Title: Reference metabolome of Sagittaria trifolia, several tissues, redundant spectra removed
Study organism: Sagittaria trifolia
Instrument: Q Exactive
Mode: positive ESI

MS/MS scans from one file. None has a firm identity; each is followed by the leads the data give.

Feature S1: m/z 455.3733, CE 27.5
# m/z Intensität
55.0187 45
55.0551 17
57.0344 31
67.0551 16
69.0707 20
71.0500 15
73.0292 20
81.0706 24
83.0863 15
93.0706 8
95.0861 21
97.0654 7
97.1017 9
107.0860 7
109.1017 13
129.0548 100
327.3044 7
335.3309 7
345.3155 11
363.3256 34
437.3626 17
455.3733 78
Neutral losses: H2O to 437.3626. Small ions: 129.0548 C6H9O3+, 109.1017 C8H13+, 107.0860 C8H11+, 97.1017 C7H13+, 97.0654 C6H9O+, 95.0861 C7H11+. Formula: undetermined. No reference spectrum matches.

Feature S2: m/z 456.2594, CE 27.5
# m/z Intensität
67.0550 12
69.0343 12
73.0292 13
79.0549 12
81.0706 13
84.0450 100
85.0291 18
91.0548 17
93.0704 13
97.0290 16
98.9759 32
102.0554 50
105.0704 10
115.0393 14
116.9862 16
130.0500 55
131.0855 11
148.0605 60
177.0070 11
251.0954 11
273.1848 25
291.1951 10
Likely formula C23H37NO8 ([M+H]+, ion C23H38NO8+).
Fragment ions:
  67.0550: C5H7+
  69.0343: C4H5O+
  73.0292: C3H5O2+
  79.0549: C6H7+
  81.0706: C6H9+
  84.0450: C4H6NO+
  85.0291: C4H5O2+
  91.0548: C7H7+
  93.0704: C7H9+
  97.0290: C5H5O2+
  102.0554: C4H8NO2+
  105.0704: C8H9+
  115.0393: C5H7O3+
  130.0500: C5H8NO3+
  131.0855: C10H11+
  148.0605: C5H10NO4+
  273.1848: C18H25O2+
  291.1951: C18H27O3+
Possible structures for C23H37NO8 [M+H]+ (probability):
  CCCCCC(O)C=CC1C(O)CC(=O)C1CCCCC(=O)NC(CCC(=O)O)C(=O)O (in silico): 13%
  not listed: 87%

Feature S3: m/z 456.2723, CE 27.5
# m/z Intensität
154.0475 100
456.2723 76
Ion formula probably C25H39NNaO5+. Class: Carboxylic acids and derivatives.
Fragment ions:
  154.0475: C5H9NNaO3+
  456.2723: C25H39NNaO5+ (precursor)

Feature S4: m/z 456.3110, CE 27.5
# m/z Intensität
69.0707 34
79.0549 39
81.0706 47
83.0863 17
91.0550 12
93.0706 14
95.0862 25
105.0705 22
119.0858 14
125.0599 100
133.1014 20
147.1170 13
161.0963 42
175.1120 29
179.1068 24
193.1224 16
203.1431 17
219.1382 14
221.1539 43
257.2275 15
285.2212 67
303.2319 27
Ion formula probably C28H42NO4+.
Fragment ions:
  69.0707: C5H9+
  79.0549: C6H7+
  81.0706: C6H9+
  83.0863: C6H11+
  91.0550: C7H7+
  93.0706: C7H9+
  95.0862: C7H11+
  105.0705: C8H9+
  119.0858: C9H11+
  125.0599: C7H9O2+
  133.1014: C10H13+
  147.1170: C11H15+
  161.0963: C11H13O+
  175.1120: C12H15O+
  179.1068: C11H15O2+
  193.1224: C12H17O2+
  203.1431: C14H19O+
  219.1382: C14H19O2+
  221.1539: C14H21O2+
  257.2275: C19H29+
  285.2212: C20H29O+
  303.2319: C20H31O2+

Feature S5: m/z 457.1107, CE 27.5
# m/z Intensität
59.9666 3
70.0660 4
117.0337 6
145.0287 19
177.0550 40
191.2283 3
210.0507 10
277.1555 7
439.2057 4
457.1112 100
Ion formula probably C21H22NaO10+.
Fragment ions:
  117.0337: C8H5O+
  145.0287: C9H5O2+
  177.0550: C10H9O3+
  457.1112: C21H22NaO10+ (precursor)
Possible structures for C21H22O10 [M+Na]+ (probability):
  COc1cc(C=CC(=O)OC2C(=O)OC(C3COC(C)(C)O3)C2=O)ccc1OC(C)=O: 12%
  not listed: 88%

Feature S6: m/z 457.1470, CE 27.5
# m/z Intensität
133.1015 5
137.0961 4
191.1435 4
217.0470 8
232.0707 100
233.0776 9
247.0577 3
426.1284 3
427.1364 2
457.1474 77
Likely formula C22H26O9 ([M+Na]+, ion C22H26NaO9+).
Fragment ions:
  133.1015: C10H13+
  217.0470: C10H10NaO4+
  232.0707: C11H13NaO4+•
  457.1474: C22H26NaO9+ (precursor)
Possible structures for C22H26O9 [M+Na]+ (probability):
  COc1cc(C(=O)C(CO)Oc2c(OC)cc(C=CCO)cc2OC)cc(OC)c1O (in silico): 12%
  COc1cc(C(O)C(CO)Oc2c(OC)cc(C=CCO)cc2OC)cc2c1OCO2 (in silico): 5%
  not listed: 83%

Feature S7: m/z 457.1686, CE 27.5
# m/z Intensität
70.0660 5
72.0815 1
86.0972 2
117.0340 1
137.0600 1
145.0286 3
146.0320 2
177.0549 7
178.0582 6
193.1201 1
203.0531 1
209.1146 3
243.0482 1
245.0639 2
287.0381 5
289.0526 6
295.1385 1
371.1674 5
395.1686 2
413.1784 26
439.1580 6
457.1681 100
Neutral losses: H2O to 439.1580, CO2 to 413.1784, C3H2O3 to 371.1674. Small ions: 137.0600 C8H9O2+. Formula: undetermined. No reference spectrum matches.

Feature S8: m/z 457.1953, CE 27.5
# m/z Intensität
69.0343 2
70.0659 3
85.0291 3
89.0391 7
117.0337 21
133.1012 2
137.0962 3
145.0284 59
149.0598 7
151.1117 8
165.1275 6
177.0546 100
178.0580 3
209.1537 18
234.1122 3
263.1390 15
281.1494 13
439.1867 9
Small ions: 165.1275 C11H17O+, 151.1117 C10H15O+, 89.0391 C7H5+. Formula candidates: C22H30N2NaO7+ (84% of fragment height). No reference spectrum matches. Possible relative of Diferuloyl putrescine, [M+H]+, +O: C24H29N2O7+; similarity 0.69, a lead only.

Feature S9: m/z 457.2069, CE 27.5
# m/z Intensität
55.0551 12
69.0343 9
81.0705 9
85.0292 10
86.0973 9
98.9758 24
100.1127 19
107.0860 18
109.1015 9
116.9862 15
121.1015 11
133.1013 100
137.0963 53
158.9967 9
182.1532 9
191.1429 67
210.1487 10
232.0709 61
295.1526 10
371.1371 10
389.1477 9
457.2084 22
Ion formula probably C22H33O10+.
Fragment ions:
  55.0551: C4H7+
  69.0343: C4H5O+
  81.0705: C6H9+
  85.0292: C4H5O2+
  107.0860: C8H11+
  109.1015: C8H13+
  121.1015: C9H13+
  133.1013: C10H13+
  137.0963: C9H13O+
  191.1429: C13H19O+
  457.2084: C22H33O10+ (precursor)

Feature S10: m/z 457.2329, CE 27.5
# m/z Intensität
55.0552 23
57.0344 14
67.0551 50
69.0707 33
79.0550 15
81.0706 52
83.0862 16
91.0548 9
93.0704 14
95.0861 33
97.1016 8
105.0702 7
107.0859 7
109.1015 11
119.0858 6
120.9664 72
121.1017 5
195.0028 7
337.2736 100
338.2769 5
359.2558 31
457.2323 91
Ion formula C21H39NaO7P+; adduct and structure open. Class: Glycerophospholipids.
Fragment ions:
  55.0552: C4H7+
  57.0344: C3H5O+
  67.0551: C5H7+
  69.0707: C5H9+
  79.0550: C6H7+
  81.0706: C6H9+
  83.0862: C6H11+
  91.0548: C7H7+
  93.0704: C7H9+
  95.0861: C7H11+
  97.1016: C7H13+
  105.0702: C8H9+
  107.0859: C8H11+
  109.1015: C8H13+
  119.0858: C9H11+
  121.1017: C9H13+
  195.0028: C3H9NaO6P+
  359.2558: C21H36NaO3+ (H3PO4 lost)
  457.2323: C21H39NaO7P+ (precursor)

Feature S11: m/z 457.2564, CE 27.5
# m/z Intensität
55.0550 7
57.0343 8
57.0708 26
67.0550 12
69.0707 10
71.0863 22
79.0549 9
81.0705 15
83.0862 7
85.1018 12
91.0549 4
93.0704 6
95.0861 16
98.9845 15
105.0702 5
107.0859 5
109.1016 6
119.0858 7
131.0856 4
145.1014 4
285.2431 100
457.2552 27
Tentatively the lipid LPG 14:0 (C20H41O9P, [M+H]+).
Fragment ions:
  55.0550: C4H7+
  57.0343: C3H5O+
  57.0708: C4H9+
  67.0550: C5H7+
  69.0707: C5H9+
  71.0863: C5H11+
  79.0549: C6H7+
  81.0705: C6H9+
  83.0862: C6H11+
  85.1018: C6H13+
  91.0549: C7H7+
  93.0704: C7H9+
  95.0861: C7H11+
  98.9845: H4O4P+
  105.0702: C8H9+
  107.0859: C8H11+
  109.1016: C8H13+
  119.0858: C9H11+
  131.0856: C10H11+
  145.1014: C11H13+
  285.2431: C17H33O3+
  457.2552: C20H42O9P+ (precursor)

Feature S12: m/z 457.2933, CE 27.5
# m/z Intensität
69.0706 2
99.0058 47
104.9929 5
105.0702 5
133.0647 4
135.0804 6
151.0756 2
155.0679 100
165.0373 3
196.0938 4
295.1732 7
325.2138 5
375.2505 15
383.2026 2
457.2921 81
Small ions: 135.0804 C9H11O+, 105.0702 C8H9+. Formula: undetermined. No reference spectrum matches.

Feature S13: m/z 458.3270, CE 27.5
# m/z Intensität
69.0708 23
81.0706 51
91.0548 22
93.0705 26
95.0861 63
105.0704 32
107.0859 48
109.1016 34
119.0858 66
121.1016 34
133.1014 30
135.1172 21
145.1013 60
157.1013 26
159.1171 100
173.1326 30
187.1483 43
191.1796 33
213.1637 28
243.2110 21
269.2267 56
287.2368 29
Ion formula probably C28H44NO4+. The call may need more than this one scan.
Fragment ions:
  69.0708: C5H9+
  81.0706: C6H9+
  91.0548: C7H7+
  93.0705: C7H9+
  95.0861: C7H11+
  105.0704: C8H9+
  107.0859: C8H11+
  109.1016: C8H13+
  119.0858: C9H11+
  121.1016: C9H13+
  133.1014: C10H13+
  135.1172: C10H15+
  145.1013: C11H13+
  157.1013: C12H13+
  159.1171: C12H15+
  173.1326: C13H17+
  187.1483: C14H19+
  191.1796: C14H23+
  213.1637: C16H21+
  243.2110: C18H27+
  269.2267: C20H29+
  287.2368: C20H31O+

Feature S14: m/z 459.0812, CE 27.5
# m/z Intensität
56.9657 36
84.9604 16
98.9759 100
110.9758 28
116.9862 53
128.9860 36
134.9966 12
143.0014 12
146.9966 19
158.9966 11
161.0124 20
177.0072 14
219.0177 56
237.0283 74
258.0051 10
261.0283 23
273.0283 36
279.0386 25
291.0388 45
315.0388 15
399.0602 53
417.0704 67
Reads as calcium adduct ion (CaC17H23O12+).

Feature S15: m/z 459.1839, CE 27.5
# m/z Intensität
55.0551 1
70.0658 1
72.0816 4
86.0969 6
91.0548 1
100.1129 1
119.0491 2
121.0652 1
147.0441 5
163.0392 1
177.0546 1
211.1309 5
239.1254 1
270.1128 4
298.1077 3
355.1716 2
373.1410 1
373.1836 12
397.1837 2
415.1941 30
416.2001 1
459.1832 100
Neutral losses: CO2 to 415.1941, C3H2O3 to 373.1836. Small ions: 86.0969 C5H12N+. Formula: undetermined. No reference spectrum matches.

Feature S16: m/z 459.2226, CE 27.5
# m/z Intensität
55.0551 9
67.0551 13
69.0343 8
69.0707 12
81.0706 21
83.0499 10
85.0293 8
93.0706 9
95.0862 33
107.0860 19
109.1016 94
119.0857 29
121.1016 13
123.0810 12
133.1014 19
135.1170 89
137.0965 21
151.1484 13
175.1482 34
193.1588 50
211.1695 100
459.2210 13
[M+H]+ of C22H34O10; a weak lead is CC1=CC(=O)CC(C)(C)C1CCC(C)OC1OC(COC(=O)CC(=O)O)C(O)C(O)C1O or something close to it.
Fragment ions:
  55.0551: C4H7+
  67.0551: C5H7+
  69.0343: C4H5O+
  69.0707: C5H9+
  81.0706: C6H9+
  83.0499: C5H7O+
  85.0293: C4H5O2+
  93.0706: C7H9+
  95.0862: C7H11+
  107.0860: C8H11+
  109.1016: C8H13+
  119.0857: C9H11+
  121.1016: C9H13+
  123.0810: C8H11O+
  133.1014: C10H13+
  135.1170: C10H15+
  137.0965: C9H13O+
  151.1484: C11H19+
  175.1482: C13H19+
  193.1588: C13H21O+
  211.1695: C13H23O2+
  459.2210: C22H35O10+ (precursor)
Possible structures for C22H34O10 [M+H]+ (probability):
  CC1=CC(=O)CC(C)(C)C1CCC(C)OC1OC(COC(=O)CC(=O)O)C(O)C(O)C1O: 68%
  not listed: 32%

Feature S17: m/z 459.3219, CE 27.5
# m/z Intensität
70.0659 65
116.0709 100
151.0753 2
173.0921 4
Ion formula probably C27H43N2O4+. Class: Carboxylic acids and derivatives.
Fragment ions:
  70.0659: C4H8N+
  116.0709: C5H10NO2+
  173.0921: C7H13N2O3+

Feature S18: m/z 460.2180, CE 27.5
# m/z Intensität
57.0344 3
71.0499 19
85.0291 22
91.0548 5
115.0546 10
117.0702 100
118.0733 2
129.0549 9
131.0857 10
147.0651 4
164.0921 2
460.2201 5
[M+NH4]+ of C21H30O10; a weak lead is CC1OC(OCC2OC(OCC=Cc3ccccc3)C(O)C(O)C2O)C(O)C(O)C1O or something close to it. Class: Fatty Acyls.
Fragment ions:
  71.0499: C4H7O+
  85.0291: C4H5O2+
  91.0548: C7H7+
  115.0546: C9H7+
  117.0702: C9H9+
  129.0549: C6H9O3+
  131.0857: C10H11+
  147.0651: C6H11O4+
  460.2201: C21H34NO10+ (precursor)
Possible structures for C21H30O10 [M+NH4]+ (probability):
  CC1OC(OCC2OC(OCC=Cc3ccccc3)C(O)C(O)C2O)C(O)C(O)C1O: 33%
  not listed: 67%

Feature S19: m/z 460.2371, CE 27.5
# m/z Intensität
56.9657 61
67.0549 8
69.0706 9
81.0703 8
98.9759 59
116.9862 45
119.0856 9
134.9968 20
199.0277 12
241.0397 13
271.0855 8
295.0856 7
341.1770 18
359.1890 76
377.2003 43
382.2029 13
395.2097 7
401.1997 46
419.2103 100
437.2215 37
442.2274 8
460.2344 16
Small ions: 119.0856 C9H11+, 81.0703 C6H9+. Formula: undetermined. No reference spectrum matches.

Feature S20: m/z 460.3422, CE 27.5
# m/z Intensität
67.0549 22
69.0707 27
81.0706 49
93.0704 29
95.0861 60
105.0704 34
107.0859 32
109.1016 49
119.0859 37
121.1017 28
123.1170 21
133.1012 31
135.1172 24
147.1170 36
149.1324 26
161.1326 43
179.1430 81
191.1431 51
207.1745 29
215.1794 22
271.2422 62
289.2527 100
Likely formula C28H42O4 ([M+NH4]+, ion C28H46NO4+).
Fragment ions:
  67.0549: C5H7+
  69.0707: C5H9+
  81.0706: C6H9+
  93.0704: C7H9+
  95.0861: C7H11+
  105.0704: C8H9+
  107.0859: C8H11+
  109.1016: C8H13+
  119.0859: C9H11+
  121.1017: C9H13+
  123.1170: C9H15+
  133.1012: C10H13+
  135.1172: C10H15+
  147.1170: C11H15+
  149.1324: C11H17+
  161.1326: C12H17+
  179.1430: C12H19O+
  191.1431: C13H19O+
  207.1745: C14H23O+
  215.1794: C16H23+
  271.2422: C20H31+
  289.2527: C20H33O+

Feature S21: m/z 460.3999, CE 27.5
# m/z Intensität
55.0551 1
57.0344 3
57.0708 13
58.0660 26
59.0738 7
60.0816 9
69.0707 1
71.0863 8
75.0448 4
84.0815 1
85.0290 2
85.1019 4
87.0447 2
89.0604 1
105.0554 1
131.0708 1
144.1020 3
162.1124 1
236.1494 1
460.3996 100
Tentatively the lipid LDGTS O-16:0 (C26H54NO5, [M]+).
Fragment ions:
  57.0344: C3H5O+
  57.0708: C4H9+
  58.0660: C3H8N+
  60.0816: C3H10N+
  71.0863: C5H11+
  75.0448: C3H7O2+
  85.0290: C4H5O2+
  85.1019: C6H13+
  87.0447: C4H7O2+
  144.1020: C7H14NO2+
  162.1124: C7H16NO3+
  236.1494: C10H22NO5+
  460.3996: C26H54NO5+ (precursor)

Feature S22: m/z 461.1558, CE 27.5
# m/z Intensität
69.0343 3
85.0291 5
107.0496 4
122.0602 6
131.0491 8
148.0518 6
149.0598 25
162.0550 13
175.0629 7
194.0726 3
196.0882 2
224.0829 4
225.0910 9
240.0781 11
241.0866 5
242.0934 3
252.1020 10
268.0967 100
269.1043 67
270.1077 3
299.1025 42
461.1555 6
Neutral losses: C6H10O5 to 299.1025. Formula candidates: C22H25N2O9+ (95% of fragment height). Top candidate: [M+H]+ of C22H24N2O9. Assuming C22H25N2O9+: main product ions: 299.1025 C16H15N2O4+, 268.0967 C16H14NO3+, 252.1020 C16H14NO2+, 241.0866 C15H13O3+, 225.0910 C15H13O2+, 162.0550 C9H8NO2+, 149.0598 C9H9O2+, 131.0491 C9H7O+, 122.0602 C7H8NO+, 85.0291 C4H5O2+. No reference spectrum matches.
